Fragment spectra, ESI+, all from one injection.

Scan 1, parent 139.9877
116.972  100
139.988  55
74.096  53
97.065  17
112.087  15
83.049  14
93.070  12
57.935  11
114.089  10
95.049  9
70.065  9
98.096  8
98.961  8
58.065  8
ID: Unknown. Retention time: 465 s.

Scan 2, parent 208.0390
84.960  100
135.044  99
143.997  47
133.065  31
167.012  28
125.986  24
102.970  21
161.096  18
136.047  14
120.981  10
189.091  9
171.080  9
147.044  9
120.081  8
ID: Reads as calcium adduct ion (CaC7H10N3O2+). A better scan would help confirm this. Retention time: 460 s.

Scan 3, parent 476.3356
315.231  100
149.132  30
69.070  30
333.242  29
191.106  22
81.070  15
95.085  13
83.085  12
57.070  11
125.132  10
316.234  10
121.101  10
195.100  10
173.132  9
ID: [M+NH4]+ of C28H42O5; a weak lead is Chaxine B, CC(C)C(C)C=CC(C)C1CCC2C(=CC(=O)OC3(C)CCC(O)CC3=O)C(=O)CCC21C or something close to it. Retention time: 479 s.
Ranked candidates for C28H42O5 [M+NH4]+: Chaxine B, CC(C)C(C)C=CC(C)C1CCC2C(=CC(=O)OC3(C)CCC(O)CC3=O)C(=O)CCC21C (41%); CC(C)C(C)C=CC(C)C1CCC2C(=CC(=O)OC3CCC(C)(O)C(=O)C3)C(=O)CCC21C (6%); other (53%)
Peak assignments: 57.070 = C4H9+; 69.070 = C5H9+; 81.070 = C6H9+; 83.085 = C6H11+; 95.085 = C7H11+; 121.101 = C9H13+; 125.132 = C9H17+; 149.132 = C11H17+; 173.132 = C13H17+; 191.106 = C12H15O2+; 315.231 = C21H31O2+; 333.242 = C21H33O3+

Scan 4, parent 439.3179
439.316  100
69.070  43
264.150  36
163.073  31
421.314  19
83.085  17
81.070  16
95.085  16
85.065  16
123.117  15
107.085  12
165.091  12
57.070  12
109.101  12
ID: Fragments with one fitting formula: 165.091 C10H13O2+, 123.117 C9H15+, 109.101 C8H13+, 107.085 C8H11+, 95.085 C7H11+, 85.065 C5H9O+, 83.085 C6H11+, 81.070 C6H9+, 69.070 C5H9+, 57.070 C4H9+. Retention time: 483 s.

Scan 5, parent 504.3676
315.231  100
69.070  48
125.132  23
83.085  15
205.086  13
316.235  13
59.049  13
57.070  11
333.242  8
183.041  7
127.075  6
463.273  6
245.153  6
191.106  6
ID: Likely formula C30H46O5 ([M+NH4]+, ion C30H50NO5+). Retention time: 455 s.
Peak assignments: 57.070 = C4H9+; 59.049 = C3H7O+; 69.070 = C5H9+; 83.085 = C6H11+; 125.132 = C9H17+; 127.075 = C7H11O2+; 191.106 = C12H15O2+; 205.086 = C12H13O3+; 245.153 = C16H21O2+; 315.231 = C21H31O2+; 333.242 = C21H33O3+

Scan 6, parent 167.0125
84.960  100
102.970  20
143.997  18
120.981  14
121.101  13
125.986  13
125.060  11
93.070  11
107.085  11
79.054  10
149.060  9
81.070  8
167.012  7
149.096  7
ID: Tentative composition C11H3O2+. Possibly formed in the source. Some main peaks are unassigned, so the spectrum may be mixed. Retention time: 461 s.

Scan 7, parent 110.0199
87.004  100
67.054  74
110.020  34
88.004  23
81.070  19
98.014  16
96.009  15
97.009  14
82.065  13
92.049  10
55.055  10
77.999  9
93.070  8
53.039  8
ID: Reads as magnesium adduct ion (MgC2H4N3O+). A better scan would help confirm this. Retention time: 459 s.

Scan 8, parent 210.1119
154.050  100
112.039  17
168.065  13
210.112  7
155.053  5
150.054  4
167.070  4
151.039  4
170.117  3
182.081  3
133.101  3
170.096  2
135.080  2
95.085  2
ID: Likely formula C11H15NO3 ([M+H]+, ion C11H16NO3+). Retention time: 457 s.
Peak assignments: 112.039 = C5H6NO2+; 150.054 = C8H8NO2+; 154.050 = C7H8NO3+; 168.065 = C8H10NO3+; 210.112 = precursor

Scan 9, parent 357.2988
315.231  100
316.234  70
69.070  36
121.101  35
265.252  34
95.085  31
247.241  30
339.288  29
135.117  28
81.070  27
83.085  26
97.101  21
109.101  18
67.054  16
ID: Ion formula C21H41O4+; adduct and structure open. Likely class: Glycerolipids. Retention time: 480 s.
Peak assignments: 67.054 = C5H7+; 69.070 = C5H9+; 81.070 = C6H9+; 83.085 = C6H11+; 95.085 = C7H11+; 97.101 = C7H13+; 109.101 = C8H13+; 121.101 = C9H13+; 135.117 = C10H15+; 247.241 = C18H31+; 265.252 = C18H33O+; 339.288 = C21H39O3+

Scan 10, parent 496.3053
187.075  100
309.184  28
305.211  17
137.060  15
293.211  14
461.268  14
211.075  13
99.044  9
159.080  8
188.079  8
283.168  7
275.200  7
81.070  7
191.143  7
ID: Likely formula C30H38O5 ([M+NH4]+, ion C30H42NO5+). Retention time: 464 s.
Peak assignments: 81.070 = C6H9+; 99.044 = C5H7O2+; 137.060 = C8H9O2+; 159.080 = C11H11O+; 187.075 = C12H11O2+; 191.143 = C13H19O+; 211.075 = C14H11O2+; 275.200 = C18H27O2+; 283.168 = C19H23O2+; 293.211 = C18H29O3+; 305.211 = C19H29O3+; 309.184 = C21H25O2+; 461.268 = C30H37O4+

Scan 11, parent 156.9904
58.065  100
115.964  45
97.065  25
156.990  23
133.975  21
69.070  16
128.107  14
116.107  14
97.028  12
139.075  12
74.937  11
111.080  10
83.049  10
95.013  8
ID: Unassigned. Retention time: 471 s.

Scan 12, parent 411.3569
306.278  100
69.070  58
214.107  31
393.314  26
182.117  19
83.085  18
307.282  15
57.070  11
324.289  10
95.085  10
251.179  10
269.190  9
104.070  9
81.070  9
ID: Fragments with one fitting formula: 104.070 C4H10NO2+, 95.085 C7H11+, 83.085 C6H11+, 81.070 C6H9+, 69.070 C5H9+, 57.070 C4H9+. Retention time: 468 s.

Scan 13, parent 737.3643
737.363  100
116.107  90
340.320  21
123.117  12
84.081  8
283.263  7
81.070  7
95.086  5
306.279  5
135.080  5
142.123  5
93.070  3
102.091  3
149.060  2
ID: Fragments with one fitting formula: 142.123 C8H16NO+, 135.080 C9H11O+, 123.117 C9H15+, 116.107 C6H14NO+, 95.086 C7H11+, 84.081 C5H10N+, 81.070 C6H9+. Retention time: 472 s.

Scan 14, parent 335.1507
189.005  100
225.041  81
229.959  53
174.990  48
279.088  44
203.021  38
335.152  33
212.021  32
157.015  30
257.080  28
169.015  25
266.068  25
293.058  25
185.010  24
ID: Neutral losses: C4H8 to 279.088. Retention time: 461 s.

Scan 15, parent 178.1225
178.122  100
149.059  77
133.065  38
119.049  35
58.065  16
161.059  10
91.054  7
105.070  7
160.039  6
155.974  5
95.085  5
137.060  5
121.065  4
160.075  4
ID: Tentative composition C11H16NO+. Retention time: 482 s.
Peak assignments: 58.065 = C3H8N+; 91.054 = C7H7+; 95.085 = C7H11+; 105.070 = C8H9+; 119.049 = C8H7O+; 121.065 = C8H9O+; 133.065 = C9H9O+; 178.122 = precursor

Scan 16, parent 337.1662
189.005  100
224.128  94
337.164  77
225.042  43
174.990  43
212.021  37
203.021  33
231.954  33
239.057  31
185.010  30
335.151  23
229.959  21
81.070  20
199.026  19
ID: Likely metal adduct ion. Retention time: 484 s.

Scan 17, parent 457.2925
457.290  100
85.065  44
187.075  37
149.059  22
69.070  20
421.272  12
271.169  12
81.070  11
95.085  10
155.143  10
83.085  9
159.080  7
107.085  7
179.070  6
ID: Neutral losses: 2 H2O to 421.272. Fragments with one fitting formula: 155.143 C10H19O+, 107.085 C8H11+, 95.085 C7H11+, 85.065 C5H9O+, 83.085 C6H11+, 81.070 C6H9+, 69.070 C5H9+. Formula candidates: C28H41O5+ (96% of fragment height). Retention time: 462 s.

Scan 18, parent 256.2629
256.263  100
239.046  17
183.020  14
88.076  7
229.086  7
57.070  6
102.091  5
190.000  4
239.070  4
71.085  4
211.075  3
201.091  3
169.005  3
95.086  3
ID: Tentative composition C16H34NO+. Retention time: 477 s.

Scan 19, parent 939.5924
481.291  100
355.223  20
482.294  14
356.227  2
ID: [2M+Na]+ of C28H42O5; a weak lead is Chaxine B, CC(C)C(C)C=CC(C)C1CCC2C(=CC(=O)OC3(C)CCC(O)CC3=O)C(=O)CCC21C or something close to it. Another ion of the same compound would help confirm this. Retention time: 477 s.
Peak assignments: 355.223 = C21H32NaO3+; 481.291 = C28H42NaO5+

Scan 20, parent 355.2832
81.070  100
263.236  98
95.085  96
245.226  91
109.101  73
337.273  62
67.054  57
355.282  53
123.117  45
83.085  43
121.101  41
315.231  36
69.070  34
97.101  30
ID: Likely formula C21H38O4 ([M+H]+, ion C21H39O4+). Retention time: 460 s.
Peak assignments: 67.054 = C5H7+; 69.070 = C5H9+; 81.070 = C6H9+; 83.085 = C6H11+; 95.085 = C7H11+; 97.101 = C7H13+; 109.101 = C8H13+; 121.101 = C9H13+; 123.117 = C9H15+; 245.226 = C18H29+; 263.236 = C18H31O+; 337.273 = C21H37O3+; 355.282 = precursor

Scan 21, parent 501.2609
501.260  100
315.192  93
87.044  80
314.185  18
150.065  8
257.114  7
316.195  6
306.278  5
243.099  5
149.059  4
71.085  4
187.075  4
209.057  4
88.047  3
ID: Tentative composition C30H38NaO5+. Another ion of the same compound would help confirm this. Retention time: 468 s.
Peak assignments: 71.085 = C5H11+; 87.044 = C4H7O2+; 149.059 = C9H9O2+; 187.075 = C12H11O2+; 209.057 = C12H10NaO2+; 243.099 = C13H16NaO3+; 257.114 = C14H18NaO3+; 314.185 = C18H27NaO3+•; 315.192 = C18H28NaO3+; 501.260 = precursor

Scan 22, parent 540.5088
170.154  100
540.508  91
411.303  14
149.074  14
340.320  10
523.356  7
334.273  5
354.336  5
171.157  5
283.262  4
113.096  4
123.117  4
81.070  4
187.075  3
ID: Formula candidates: C32H66N3O3+ (58% of fragment height). The first would be C32H65N3O3 as [M+H]+. Assuming C32H66N3O3+: main product ions: 354.336 C22H44NO2+, 340.320 C21H42NO2+, 283.262 C18H35O2+, 170.154 C10H20NO+, 123.117 C9H15+, 113.096 C7H13O+. Retention time: 464 s.

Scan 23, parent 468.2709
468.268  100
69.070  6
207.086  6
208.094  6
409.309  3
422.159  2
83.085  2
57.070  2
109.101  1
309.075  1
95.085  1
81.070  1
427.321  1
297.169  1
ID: Fragments with one fitting formula: 109.101 C8H13+, 95.085 C7H11+, 83.085 C6H11+, 81.070 C6H9+, 69.070 C5H9+, 57.070 C4H9+. Formula candidates: C21H43NO8P+ (73% of fragment height). Retention time: 462 s.

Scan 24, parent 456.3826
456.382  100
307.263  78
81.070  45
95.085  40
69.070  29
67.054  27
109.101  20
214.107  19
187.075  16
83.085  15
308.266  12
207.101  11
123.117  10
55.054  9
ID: Tentative composition C30H50NO2+. Retention time: 481 s.
Peak assignments: 55.054 = C4H7+; 67.054 = C5H7+; 69.070 = C5H9+; 81.070 = C6H9+; 83.085 = C6H11+; 95.085 = C7H11+; 109.101 = C8H13+; 123.117 = C9H15+; 187.075 = C12H11O2+; 307.263 = C20H35O2+; 456.382 = precursor

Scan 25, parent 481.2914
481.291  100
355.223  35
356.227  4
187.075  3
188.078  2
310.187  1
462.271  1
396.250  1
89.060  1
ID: Likely formula C28H42O5 ([M+Na]+, ion C28H42NaO5+). Likely class: Prenol lipids. Retention time: 457 s.
Ranked candidates for C28H42O5 [M+Na]+: Chaxine B, CC(C)C(C)C=CC(C)C1CCC2C(=CC(=O)OC3(C)CCC(O)CC3=O)C(=O)CCC21C (30%); CC(C)C(C)C=CC(C)C1CCC2C(=CC(=O)OC3CCC(C)(O)C(=O)C3)C(=O)CCC21C (5%); other (65%)
Peak assignments: 187.075 = C12H11O2+; 355.223 = C21H32NaO3+; 481.291 = precursor

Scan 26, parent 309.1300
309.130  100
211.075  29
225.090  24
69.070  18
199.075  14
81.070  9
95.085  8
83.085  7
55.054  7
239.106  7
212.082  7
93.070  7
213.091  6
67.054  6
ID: Tentative composition C14H22NaO6+. A better scan would help confirm this. Retention time: 458 s.
Peak assignments: 55.054 = C4H7+; 67.054 = C5H7+; 69.070 = C5H9+; 81.070 = C6H9+; 83.085 = C6H11+; 93.070 = C7H9+; 95.085 = C7H11+; 199.075 = C13H11O2+; 213.091 = C14H13O2+; 309.130 = precursor

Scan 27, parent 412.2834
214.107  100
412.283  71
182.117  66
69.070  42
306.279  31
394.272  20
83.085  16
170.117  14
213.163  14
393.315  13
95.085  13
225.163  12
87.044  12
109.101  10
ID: Tentative composition C26H38NO3+. Retention time: 473 s.
Peak assignments: 69.070 = C5H9+; 83.085 = C6H11+; 87.044 = C4H7O2+; 95.085 = C7H11+; 109.101 = C8H13+; 170.117 = C9H16NO2+; 182.117 = C10H16NO2+; 213.163 = C16H21+; 225.163 = C17H21+; 394.272 = C26H36NO2+; 412.283 = precursor

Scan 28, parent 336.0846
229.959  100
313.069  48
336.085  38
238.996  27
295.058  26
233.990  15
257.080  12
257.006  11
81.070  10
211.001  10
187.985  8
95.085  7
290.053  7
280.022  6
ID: Fragments with one fitting formula: 95.085 C7H11+, 81.070 C6H9+. Retention time: 472 s.

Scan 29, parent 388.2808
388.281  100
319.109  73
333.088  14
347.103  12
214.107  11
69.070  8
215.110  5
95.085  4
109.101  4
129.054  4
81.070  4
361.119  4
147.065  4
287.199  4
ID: Ion formula C22H39NNaO3+; adduct and structure open. Another ion of the same compound would help confirm this. Some main peaks are unassigned, so the spectrum may be mixed. Retention time: 480 s.

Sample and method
Organism or sample type: Alternaria
MS platform: Q Exactive
Time: 3 weeks
Extract: ethyl acetate
Method: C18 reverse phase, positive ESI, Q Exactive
Material: fungal culture extract
Study: Chemical and Genetic Fungal Diversity
MassIVE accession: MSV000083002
